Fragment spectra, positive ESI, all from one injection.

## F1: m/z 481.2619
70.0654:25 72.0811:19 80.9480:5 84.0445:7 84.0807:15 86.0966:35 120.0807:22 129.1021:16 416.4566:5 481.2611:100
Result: Best ion formula, uncertain: C21H38N4NaO7+. This ion alone may not settle the call. Observed at 119 s.
Peaks: 481.2611 C21H38N4NaO7+ (precursor); 129.1021 C6H13N2O+; 120.0807 C8H10N+; 86.0966 C5H12N+; 84.0807 C5H10N+; 84.0445 C4H6NO+; 72.0811 C4H10N+; 70.0654 C4H8N+

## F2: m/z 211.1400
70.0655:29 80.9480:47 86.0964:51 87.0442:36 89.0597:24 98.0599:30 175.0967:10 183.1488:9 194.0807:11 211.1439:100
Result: Low-mass fragments fit 89.0597 C4H9O2+, 87.0442 C4H7O2+, 86.0964 C5H12N+. Commonly read as 89.0597 (polyethylene glycol unit), 86.0964 (leucine or isoleucine immonium), though other structures fit. Observed at 125 s.

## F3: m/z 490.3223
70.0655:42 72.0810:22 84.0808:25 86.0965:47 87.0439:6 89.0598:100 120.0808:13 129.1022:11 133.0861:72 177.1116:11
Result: Best ion formula, uncertain: C21H48NO11+. Observed at 127 s.
Peaks: 177.1116 C8H17O4+; 133.0861 C6H13O3+; 89.0598 C4H9O2+; 87.0439 C4H7O2+

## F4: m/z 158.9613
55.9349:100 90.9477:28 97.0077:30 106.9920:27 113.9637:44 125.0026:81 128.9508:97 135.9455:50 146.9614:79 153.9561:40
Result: Reads as inorganic or metal-containing ion. Observed at 135 s.

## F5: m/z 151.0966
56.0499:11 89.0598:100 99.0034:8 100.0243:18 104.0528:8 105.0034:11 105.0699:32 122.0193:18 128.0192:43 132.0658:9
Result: C6H15O4+; most likely C6H14O4 as [M+H]+. No structure assigned. Much of the strong signal is not assigned to this ion. Observed at 126 s.

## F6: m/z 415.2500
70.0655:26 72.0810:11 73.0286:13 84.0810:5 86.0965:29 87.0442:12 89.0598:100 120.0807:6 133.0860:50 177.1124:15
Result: Low-mass fragments fit 133.0860 C6H13O3+, 120.0807 C8H10N+, 89.0598 C4H9O2+, 87.0442 C4H7O2+, 86.0965 C5H12N+, 84.0810 C5H10N+, 73.0286 C3H5O2+, 72.0810 C4H10N+, 70.0655 C4H8N+. Commonly read as 133.0860 (polyethylene glycol unit), 89.0598 (polyethylene glycol unit), 86.0965 (leucine or isoleucine immonium), though other structures fit. Observed at 125 s.

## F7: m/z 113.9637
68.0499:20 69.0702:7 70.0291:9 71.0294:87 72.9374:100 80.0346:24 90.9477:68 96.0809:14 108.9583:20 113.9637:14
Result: Probably not a sample metabolite as such: iron adduct ion, FeC2H4NO+. A better scan would help confirm this. Observed at 128 s.

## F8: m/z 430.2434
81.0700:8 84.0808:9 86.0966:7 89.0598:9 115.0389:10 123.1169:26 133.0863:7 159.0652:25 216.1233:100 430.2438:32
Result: [M+H]+ of C21H35NO8, probably COC(=O)CCC(=O)OCCN1C(C)(C)CC(OC(=O)CCC(=O)OC)CC1(C)C. Observed at 134 s.
Chance of each structure for C21H35NO8 [M+H]+: COC(=O)CCC(=O)OCCN1C(C)(C)CC(OC(=O)CCC(=O)OC)CC1(C)C 0.76; none of these 0.24
Peaks: 430.2438 C21H36NO8+ (precursor); 216.1233 C10H18NO4+; 159.0652 C7H11O4+; 133.0863 C6H13O3+; 123.1169 C9H15+; 115.0389 C5H7O3+; 89.0598 C4H9O2+; 86.0966 C5H12N+; 84.0808 C5H10N+ tetrahydropyridinium (piperidine type); 81.0700 C6H9+

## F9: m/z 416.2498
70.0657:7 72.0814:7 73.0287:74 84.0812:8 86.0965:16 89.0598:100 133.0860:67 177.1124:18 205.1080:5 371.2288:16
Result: C17H38NO10+; most likely C17H34O10 as [M+NH4]+. No structure assigned. Observed at 122 s.
Chance of each structure for C17H34O10 [M+NH4]+: O=COCCOCCOCCOCCOCCOCCOCCOCCO (in silico) 0.21; none of these 0.79
Peaks: 371.2288 C16H35O9+ (CH3NO lost); 205.1080 C9H17O5+; 177.1124 C8H17O4+; 133.0860 C6H13O3+; 89.0598 C4H9O2+; 73.0287 C3H5O2+

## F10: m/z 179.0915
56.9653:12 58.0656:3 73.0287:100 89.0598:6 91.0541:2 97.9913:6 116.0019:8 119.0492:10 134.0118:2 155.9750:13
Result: Best ion formula, uncertain: C7H15O5+. Observed at 124 s.
Chance of each structure for C7H14O5 [M+H]+: 2-[2-(2-hydroxyethoxy)ethoxy]ethyl formate, O=COCCOCCOCCO 0.40; none of these 0.60
Peaks: 89.0598 C4H9O2+ (C3H6O3 lost); 73.0287 C3H5O2+

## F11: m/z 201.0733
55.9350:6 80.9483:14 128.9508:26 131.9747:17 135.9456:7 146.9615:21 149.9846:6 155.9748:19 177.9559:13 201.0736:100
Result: Reads as inorganic or metal-containing ion. Observed at 136 s.

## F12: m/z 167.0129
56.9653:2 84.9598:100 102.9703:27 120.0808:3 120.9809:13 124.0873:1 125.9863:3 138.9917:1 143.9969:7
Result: Reads as inorganic or metal-containing ion. Observed at 132 s.

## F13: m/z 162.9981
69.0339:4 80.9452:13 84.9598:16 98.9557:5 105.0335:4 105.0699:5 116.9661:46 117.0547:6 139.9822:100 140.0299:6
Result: Reads as inorganic or metal-containing ion. A better scan would help confirm this. Observed at 120 s.

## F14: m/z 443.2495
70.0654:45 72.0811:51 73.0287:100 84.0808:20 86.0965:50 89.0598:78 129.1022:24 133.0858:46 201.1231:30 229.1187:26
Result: Low-mass fragments fit 133.0858 C6H13O3+, 129.1022 C6H13N2O+, 89.0598 C4H9O2+, 86.0965 C5H12N+, 84.0808 C5H10N+, 73.0287 C3H5O2+, 72.0811 C4H10N+, 70.0654 C4H8N+. Commonly read as 133.0858 (polyethylene glycol unit), 89.0598 (polyethylene glycol unit), 86.0965 (leucine or isoleucine immonium), though other structures fit. Candidate ion formulas, none certain: C20H35N4O7+ (93% of fragment height). Observed at 118 s.

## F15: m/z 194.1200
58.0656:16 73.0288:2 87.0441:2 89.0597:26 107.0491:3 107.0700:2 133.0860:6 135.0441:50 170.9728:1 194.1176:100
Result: C11H16NO2+; most likely C11H15NO2 as [M+H]+. No structure assigned. Observed at 131 s.
Chance of each structure for C11H15NO2 [M+H]+: Butyl 4-aminobenzoate, CCCCOC(=O)c1ccc(N)cc1 0.20; pentyl pyridine-4-carboxylate, CCCCCOC(=O)c1ccncc1 0.04; none of these 0.76
Peaks: 194.1176 C11H16NO2+ (precursor); 135.0441 C8H7O2+ (C3H9N lost); 107.0491 C7H7O+ (C4H9NO lost); 87.0441 C4H7O2+; 58.0656 C3H8N+

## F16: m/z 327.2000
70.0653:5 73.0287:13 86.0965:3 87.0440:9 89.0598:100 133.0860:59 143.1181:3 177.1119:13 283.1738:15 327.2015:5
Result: [M+H]+ of C14H30O8, probably heptaethylene glycol, OCCOCCOCCOCCOCCOCCOCCO. Observed at 121 s.
Chance of each structure for C14H30O8 [M+H]+: heptaethylene glycol, OCCOCCOCCOCCOCCOCCOCCO 0.74; none of these 0.26
Peaks: 327.2015 C14H31O8+ (precursor); 177.1119 C8H17O4+; 133.0860 C6H13O3+; 89.0598 C4H9O2+; 87.0440 C4H7O2+; 73.0287 C3H5O2+

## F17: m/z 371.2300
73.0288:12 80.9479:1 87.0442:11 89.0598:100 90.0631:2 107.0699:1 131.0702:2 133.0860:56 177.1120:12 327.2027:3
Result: Likely Octaethylene glycol, OCCOCCOCCOCCOCCOCCOCCOCCO or a close isomer (C16H34O9, [M+H]+). Observed at 134 s.
Chance of each structure for C16H34O9 [M+H]+: Octaethylene glycol, OCCOCCOCCOCCOCCOCCOCCOCCO 0.46; none of these 0.54
Peaks: 177.1120 C8H17O4+; 133.0860 C6H13O3+; 89.0598 C4H9O2+; 87.0442 C4H7O2+; 73.0288 C3H5O2+

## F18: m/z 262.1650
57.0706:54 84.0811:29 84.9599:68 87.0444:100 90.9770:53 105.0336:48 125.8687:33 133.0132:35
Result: Best ion formula, uncertain: C12H24NO5+. A better scan would help confirm this. Observed at 123 s.
Peaks: 133.0132 C4H5O5+; 105.0336 C7H5O+; 87.0444 C4H7O2+; 57.0706 C4H9+

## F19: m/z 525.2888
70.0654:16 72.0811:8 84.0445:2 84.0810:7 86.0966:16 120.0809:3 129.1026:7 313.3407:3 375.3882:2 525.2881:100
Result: Low-mass fragments fit 129.1026 C6H13N2O+, 120.0809 C8H10N+, 86.0966 C5H12N+, 84.0810 C5H10N+, 84.0445 C4H6NO+, 72.0811 C4H10N+, 70.0654 C4H8N+. Commonly read as 120.0809 (phenylalanine immonium), 86.0966 (leucine or isoleucine immonium), 84.0810 (lysine or pipecolate immonium), though other structures fit. Candidate ion formulas, none certain: C29H41N4O3S+ (83% of fragment height). Observed at 122 s.

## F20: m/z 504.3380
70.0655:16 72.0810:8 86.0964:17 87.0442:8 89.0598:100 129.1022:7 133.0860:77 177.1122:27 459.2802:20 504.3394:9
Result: [M+NH4]+ of C22H46O11; best candidate, uncertain: CCOCCOCCOCCOCCOCCOCCOCCOCCOCCOCCO. Observed at 118 s.
Chance of each structure for C22H46O11 [M+NH4]+: CCOCCOCCOCCOCCOCCOCCOCCOCCOCCOCCO 0.62; OCCOCCOCCOCCOCCCCOCCOCCOCCOCCOCCO 0.03; none of these 0.35
Peaks: 504.3394 C22H50NO11+ (precursor); 459.2802 C20H43O11+ (C2H7N lost); 177.1122 C8H17O4+; 133.0860 C6H13O3+; 89.0598 C4H9O2+; 87.0442 C4H7O2+

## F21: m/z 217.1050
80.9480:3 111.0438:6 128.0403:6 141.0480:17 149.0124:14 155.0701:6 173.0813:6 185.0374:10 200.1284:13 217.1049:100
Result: Best ion formula, uncertain: C9H14N4NaO+. A better scan would help confirm this. Observed at 133 s.

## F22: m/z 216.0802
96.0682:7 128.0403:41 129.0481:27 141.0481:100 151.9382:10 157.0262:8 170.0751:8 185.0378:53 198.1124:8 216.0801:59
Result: [M+H]+ of C8H13N3O2S; best candidate, uncertain: Ovothiol B, CNC(Cc1c(S)ncn1C)C(=O)O. Observed at 131 s.
Chance of each structure for C8H13N3O2S [M+H]+: Ovothiol B, CNC(Cc1c(S)ncn1C)C(=O)O 0.67; none of these 0.33
Peaks: 216.0801 C8H14N3O2S+ (precursor); 185.0378 C7H9N2O2S+ (CH5N lost); 170.0751 C7H12N3S+ (CH2O2 lost); 141.0481 C6H9N2S+ (C2H5NO2 lost); 129.0481 C5H9N2S+ (C3H5NO2 lost)

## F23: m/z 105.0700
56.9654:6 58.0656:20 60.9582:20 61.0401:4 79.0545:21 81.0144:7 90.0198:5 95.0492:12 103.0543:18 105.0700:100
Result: Best ion formula, uncertain: C8H9+. Observed at 129 s.

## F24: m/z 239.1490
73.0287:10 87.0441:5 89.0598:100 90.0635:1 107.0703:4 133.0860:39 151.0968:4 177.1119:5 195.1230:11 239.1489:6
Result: [M+H]+ of C10H22O6, probably pentaethylene glycol, OCCOCCOCCOCCOCCO. Observed at 132 s.
Chance of each structure for C10H22O6 [M+H]+: pentaethylene glycol, OCCOCCOCCOCCOCCO 0.88; none of these 0.12
Peaks: 239.1489 C10H23O6+ (precursor); 195.1230 C8H19O5+ (C2H4O lost); 177.1119 C8H17O4+ (C2H6O2 lost); 133.0860 C6H13O3+; 89.0598 C4H9O2+; 87.0441 C4H7O2+; 73.0287 C3H5O2+

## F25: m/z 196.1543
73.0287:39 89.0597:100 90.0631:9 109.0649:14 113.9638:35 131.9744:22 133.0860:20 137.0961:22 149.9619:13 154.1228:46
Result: C8H22NO4+; most likely C8H18O4 as [M+NH4]+. No structure assigned. Observed at 125 s.
Peaks: 133.0860 C6H13O3+ (C2H9NO lost); 89.0597 C4H9O2+; 73.0287 C3H5O2+

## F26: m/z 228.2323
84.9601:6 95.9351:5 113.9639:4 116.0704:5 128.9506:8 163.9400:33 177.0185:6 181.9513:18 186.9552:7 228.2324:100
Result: Reads as inorganic or metal-containing ion. Observed at 126 s.

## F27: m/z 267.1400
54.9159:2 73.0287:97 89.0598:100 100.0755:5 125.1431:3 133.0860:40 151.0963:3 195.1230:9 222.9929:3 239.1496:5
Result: Low-mass fragments fit 89.0598 C4H9O2+, 73.0287 C3H5O2+. Commonly read as 89.0598 (polyethylene glycol unit), though other structures fit. Observed at 132 s.

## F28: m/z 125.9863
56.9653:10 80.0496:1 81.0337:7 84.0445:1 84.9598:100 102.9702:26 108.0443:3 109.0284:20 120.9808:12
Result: Probably not a sample metabolite as such: calcium adduct ion, CaC3H4NO2+. Observed at 118 s.

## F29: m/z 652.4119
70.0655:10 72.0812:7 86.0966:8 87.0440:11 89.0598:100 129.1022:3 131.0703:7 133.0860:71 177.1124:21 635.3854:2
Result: Best ion formula, uncertain: C28H62NO15+. Likely class: Organooxygen compounds. Observed at 133 s.
Peaks: 177.1124 C8H17O4+; 133.0860 C6H13O3+; 131.0703 C6H11O3+; 89.0598 C4H9O2+; 87.0440 C4H7O2+

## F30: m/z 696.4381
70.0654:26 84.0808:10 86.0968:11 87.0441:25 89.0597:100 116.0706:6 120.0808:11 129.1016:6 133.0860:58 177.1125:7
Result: Best ion formula, uncertain: C30H66NO16+. Observed at 136 s.
Peaks: 177.1125 C8H17O4+; 133.0860 C6H13O3+; 89.0597 C4H9O2+; 87.0441 C4H7O2+

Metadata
Source given for the study: environmental samples
Acquired on: Q Exactive
Preparation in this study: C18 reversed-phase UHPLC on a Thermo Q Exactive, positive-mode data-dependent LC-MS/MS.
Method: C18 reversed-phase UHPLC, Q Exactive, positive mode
Data set: EMP 500 Metabolomics
Accession: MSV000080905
